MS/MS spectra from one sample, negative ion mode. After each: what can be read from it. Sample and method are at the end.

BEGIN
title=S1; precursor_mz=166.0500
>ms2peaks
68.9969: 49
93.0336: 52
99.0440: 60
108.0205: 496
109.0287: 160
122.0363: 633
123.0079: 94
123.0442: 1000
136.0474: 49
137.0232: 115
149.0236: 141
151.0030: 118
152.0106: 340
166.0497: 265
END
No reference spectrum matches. Formula: undetermined. Mass differences fit NH3 to 149.0236, HNCO to 123.0442. Fragments with one fitting formula: 122.0363 C5H4N3O-, 108.0205 C4H2N3O-. Collision energy 27.5.

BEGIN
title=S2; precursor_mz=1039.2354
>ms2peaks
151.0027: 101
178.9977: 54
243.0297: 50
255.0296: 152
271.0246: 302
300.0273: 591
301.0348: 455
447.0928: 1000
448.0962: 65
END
Ion C48H47O26-, likely [M-H]- of C48H48O26; structure open. Likely class: Flavonoids. Estimated probability 0.80. Collision energy 27.5.
Annotated peaks: 447.0928 = C21H19O11-; 301.0348 = C15H9O7-; 300.0273 = C15H8O7-•; 243.0297 = C13H7O5-

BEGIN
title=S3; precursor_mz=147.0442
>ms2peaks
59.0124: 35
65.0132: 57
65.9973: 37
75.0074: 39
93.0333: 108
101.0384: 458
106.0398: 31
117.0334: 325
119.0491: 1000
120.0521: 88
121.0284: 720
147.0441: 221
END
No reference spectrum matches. Formula: undetermined. Mass differences fit CO to 119.0491, CH2O to 117.0334, CH2O2 to 101.0384. Collision energy 27.5.

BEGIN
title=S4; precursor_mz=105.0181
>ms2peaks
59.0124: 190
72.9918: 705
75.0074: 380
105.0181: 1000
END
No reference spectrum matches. Formula: undetermined. Mass differences fit CH2O to 75.0074, CH4O to 72.9918, CH2O2 to 59.0124. Collision energy 27.5.

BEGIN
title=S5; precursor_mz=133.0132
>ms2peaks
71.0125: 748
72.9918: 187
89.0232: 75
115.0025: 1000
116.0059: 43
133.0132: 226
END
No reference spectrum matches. Formula: undetermined. Mass differences fit H2O to 115.0025, C2H4O2 to 72.9918. Collision energy 27.5.

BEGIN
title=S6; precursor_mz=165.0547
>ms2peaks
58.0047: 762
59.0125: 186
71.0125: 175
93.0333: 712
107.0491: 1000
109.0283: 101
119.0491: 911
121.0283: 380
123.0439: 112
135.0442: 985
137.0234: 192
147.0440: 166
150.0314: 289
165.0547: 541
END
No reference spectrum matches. Formula: undetermined. Mass differences fit H2O to 147.0440, C2H4 to 137.0234, CH2O to 135.0442, CH2O2 to 119.0491. Fragments with one fitting formula: 150.0314 C6H4N3O2-. Collision energy 27.5.

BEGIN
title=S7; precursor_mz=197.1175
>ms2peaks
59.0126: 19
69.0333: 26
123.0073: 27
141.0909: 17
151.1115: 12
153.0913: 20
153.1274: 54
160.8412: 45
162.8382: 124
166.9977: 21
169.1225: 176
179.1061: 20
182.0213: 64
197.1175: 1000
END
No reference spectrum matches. Formula: undetermined. Mass differences fit H2O to 179.1061, CO to 169.1225, CO2 to 153.1274. Collision energy 27.5.

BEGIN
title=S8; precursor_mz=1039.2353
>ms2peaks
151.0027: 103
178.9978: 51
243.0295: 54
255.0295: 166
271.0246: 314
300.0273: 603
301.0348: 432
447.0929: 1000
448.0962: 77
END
Ion C48H47O26-, likely [M-H]- of C48H48O26; structure open. Likely class: Flavonoids. Estimated probability 0.80. Collision energy 27.5.
Annotated peaks: 447.0929 = C21H19O11-; 301.0348 = C15H9O7-; 300.0273 = C15H8O7-•; 243.0295 = C13H7O5-

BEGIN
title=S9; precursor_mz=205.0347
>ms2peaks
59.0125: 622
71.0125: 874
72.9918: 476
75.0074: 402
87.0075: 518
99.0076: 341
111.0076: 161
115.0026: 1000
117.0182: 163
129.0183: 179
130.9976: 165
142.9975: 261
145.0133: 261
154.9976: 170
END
Best ion formula, uncertain: C7H9O7-. The call may need more than this one scan. Collision energy 27.5.

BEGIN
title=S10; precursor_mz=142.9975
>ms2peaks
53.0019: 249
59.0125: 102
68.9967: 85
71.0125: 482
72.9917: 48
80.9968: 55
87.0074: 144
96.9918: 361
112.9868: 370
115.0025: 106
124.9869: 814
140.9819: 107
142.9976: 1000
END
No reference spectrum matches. Formula: undetermined. Mass differences fit H2O to 124.9869, CO to 115.0025, CH2O to 112.9868, CH2O2 to 96.9918. Collision energy 27.5.

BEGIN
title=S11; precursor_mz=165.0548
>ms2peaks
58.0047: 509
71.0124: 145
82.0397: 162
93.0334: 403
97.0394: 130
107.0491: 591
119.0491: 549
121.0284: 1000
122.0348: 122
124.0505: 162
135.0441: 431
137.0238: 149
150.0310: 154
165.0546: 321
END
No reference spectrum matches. Formula: undetermined. Mass differences fit C2H4 to 137.0238, CH2O to 135.0441, CH2O2 to 119.0491. Fragments with one fitting formula: 150.0310 C6H4N3O2-. Collision energy 27.5.

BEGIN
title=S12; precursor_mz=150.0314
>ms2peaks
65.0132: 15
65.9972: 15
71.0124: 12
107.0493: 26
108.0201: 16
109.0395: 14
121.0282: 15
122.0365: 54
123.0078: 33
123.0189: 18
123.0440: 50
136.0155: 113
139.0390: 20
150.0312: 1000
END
Ion C6H4N3O2-, likely [M-H]- of C6H5N3O2; structure open. Estimated probability 0.78. Collision energy 27.5.
Annotated peaks: 150.0312 = C6H4N3O2- precursor; 123.0078 = C4HN3O2-•; 122.0365 = C5H4N3O- (CO lost); 121.0282 = C5H3N3O-•; 108.0201 = C4H2N3O- (C2H2O lost)

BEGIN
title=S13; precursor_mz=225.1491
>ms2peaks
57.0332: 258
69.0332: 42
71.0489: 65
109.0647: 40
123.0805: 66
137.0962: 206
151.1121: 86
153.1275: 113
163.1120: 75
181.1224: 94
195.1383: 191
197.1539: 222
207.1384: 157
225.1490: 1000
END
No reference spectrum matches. Formula: undetermined. Mass differences fit H2O to 207.1384, CO to 197.1539, CH2O to 195.1383. Collision energy 27.5.

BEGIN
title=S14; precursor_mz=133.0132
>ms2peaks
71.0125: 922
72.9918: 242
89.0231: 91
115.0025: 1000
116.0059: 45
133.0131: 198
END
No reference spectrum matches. Formula: undetermined. Mass differences fit H2O to 115.0025, C2H4O2 to 72.9918. Collision energy 27.5.

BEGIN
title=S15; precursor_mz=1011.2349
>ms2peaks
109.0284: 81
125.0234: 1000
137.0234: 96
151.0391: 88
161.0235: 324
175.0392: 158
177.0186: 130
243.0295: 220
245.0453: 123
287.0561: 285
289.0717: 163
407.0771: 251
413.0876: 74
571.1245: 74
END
Ion C54H43O20-, likely [M-H]- of C54H44O20; structure open. Likely class: Flavonoids. Estimated probability 0.97. Collision energy 27.5.
Annotated peaks: 571.1245 = C31H23O11-; 413.0876 = C21H17O9-; 407.0771 = C22H15O8-; 289.0717 = C15H13O6-; 287.0561 = C15H11O6-; 245.0453 = C13H9O5-; 243.0295 = C13H7O5-; 177.0186 = C9H5O4-; 175.0392 = C10H7O3-; 161.0235 = C9H5O3-; 151.0391 = C8H7O3-

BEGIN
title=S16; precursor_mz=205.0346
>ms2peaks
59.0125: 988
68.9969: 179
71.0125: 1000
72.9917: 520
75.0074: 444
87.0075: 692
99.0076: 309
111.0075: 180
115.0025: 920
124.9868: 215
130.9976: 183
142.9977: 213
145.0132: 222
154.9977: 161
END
Best ion formula, uncertain: C7H9O7-. The call may need more than this one scan. Collision energy 27.5.

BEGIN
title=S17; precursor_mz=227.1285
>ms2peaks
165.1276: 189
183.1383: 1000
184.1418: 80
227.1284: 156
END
A weak lead: FA 12:2;O2, C12H20O4, [M-H]-. Estimated probability 0.56. Collision energy 27.5.
Annotated peaks: 227.1284 = C12H19O4- precursor; 183.1383 = C11H19O2- (CO2 lost); 165.1276 = C11H17O- (CH2O3 lost)

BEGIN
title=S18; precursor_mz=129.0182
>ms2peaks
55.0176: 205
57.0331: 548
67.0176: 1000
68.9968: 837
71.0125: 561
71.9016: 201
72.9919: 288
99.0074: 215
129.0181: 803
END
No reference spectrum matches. Formula: undetermined. Mass differences fit CH2O to 99.0074, C2H4O2 to 68.9968, C2H2O3 to 55.0176. Collision energy 27.5.

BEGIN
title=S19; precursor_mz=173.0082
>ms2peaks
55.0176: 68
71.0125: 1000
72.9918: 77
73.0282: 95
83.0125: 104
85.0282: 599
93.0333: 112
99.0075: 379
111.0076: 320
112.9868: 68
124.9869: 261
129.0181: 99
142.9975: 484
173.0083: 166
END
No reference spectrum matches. Formula: undetermined. Mass differences fit CH2O to 142.9975, C2H2O3 to 99.0075. Collision energy 27.5.

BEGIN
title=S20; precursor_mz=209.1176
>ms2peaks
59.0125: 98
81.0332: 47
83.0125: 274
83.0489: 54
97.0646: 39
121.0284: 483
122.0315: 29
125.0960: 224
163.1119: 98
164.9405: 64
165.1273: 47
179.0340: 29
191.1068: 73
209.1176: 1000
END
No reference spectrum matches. Formula: undetermined. Mass differences fit H2O to 191.1068, CH2O2 to 163.1119. Collision energy 27.5.

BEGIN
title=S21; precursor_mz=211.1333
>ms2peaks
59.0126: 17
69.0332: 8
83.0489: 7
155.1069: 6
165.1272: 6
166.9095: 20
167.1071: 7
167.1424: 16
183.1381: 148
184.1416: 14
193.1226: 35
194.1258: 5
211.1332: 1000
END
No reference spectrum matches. Formula: undetermined. Mass differences fit H2O to 193.1226, CO to 183.1381, CO2 to 167.1424. Collision energy 27.5.

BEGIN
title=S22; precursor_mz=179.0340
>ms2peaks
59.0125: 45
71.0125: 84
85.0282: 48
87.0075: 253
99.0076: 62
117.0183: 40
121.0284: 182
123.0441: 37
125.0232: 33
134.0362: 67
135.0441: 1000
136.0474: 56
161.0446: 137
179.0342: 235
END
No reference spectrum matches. Tentative formulas, best first: C4H8ClN4O2- (82% of fragment height). Mass differences fit CO2 to 135.0441. Collision energy 27.5.

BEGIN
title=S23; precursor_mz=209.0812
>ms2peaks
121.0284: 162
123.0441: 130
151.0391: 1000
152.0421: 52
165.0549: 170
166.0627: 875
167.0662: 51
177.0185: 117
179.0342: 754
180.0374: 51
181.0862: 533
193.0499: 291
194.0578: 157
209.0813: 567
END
Ion C11H13O4-, likely [M-H]- of C11H14O4; structure open. Estimated probability 0.81. Collision energy 27.5.
Annotated peaks: 209.0813 = C11H13O4- precursor; 194.0578 = C10H10O4-•; 193.0499 = C10H9O4- (CH4 lost); 181.0862 = C10H13O3- (CO lost); 179.0342 = C9H7O4- (C2H6 lost); 166.0627 = C9H10O3-•; 165.0549 = C9H9O3- (C2H4O lost); 151.0391 = C8H7O3- (C3H6O lost)
Ranked candidates for C11H14O4 [M-H]-: COc1c(C)c(O)c(C=O)c(OC)c1C (in silico) 11%; other 89%

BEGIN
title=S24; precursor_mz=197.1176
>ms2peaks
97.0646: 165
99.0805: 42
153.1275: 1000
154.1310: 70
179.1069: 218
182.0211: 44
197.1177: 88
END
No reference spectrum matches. Formula: undetermined. Mass differences fit H2O to 179.1069, CO2 to 153.1275. Collision energy 27.5.

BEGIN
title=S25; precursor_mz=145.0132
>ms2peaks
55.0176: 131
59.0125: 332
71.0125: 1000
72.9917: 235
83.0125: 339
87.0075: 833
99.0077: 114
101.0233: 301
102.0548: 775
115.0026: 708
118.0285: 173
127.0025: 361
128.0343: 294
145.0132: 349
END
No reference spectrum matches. Formula: undetermined. Mass differences fit H2O to 127.0025, CH2O to 115.0026, C2H2O3 to 71.0125, C3H2O3 to 59.0125. Collision energy 27.5.

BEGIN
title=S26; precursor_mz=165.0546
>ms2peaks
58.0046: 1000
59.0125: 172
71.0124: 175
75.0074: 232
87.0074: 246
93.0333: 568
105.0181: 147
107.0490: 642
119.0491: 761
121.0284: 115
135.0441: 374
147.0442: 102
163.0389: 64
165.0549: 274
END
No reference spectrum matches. Formula: undetermined. Mass differences fit H2O to 147.0442, CH2O to 135.0441, CH2O2 to 119.0491, C6H6 to 87.0074. Collision energy 27.5.

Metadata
Species named by the depositors: Cheniella glauca
Acquired on: Q Exactive
Title: Reference metabolome of Cheniella glauca, several tissues, redundant spectra removed
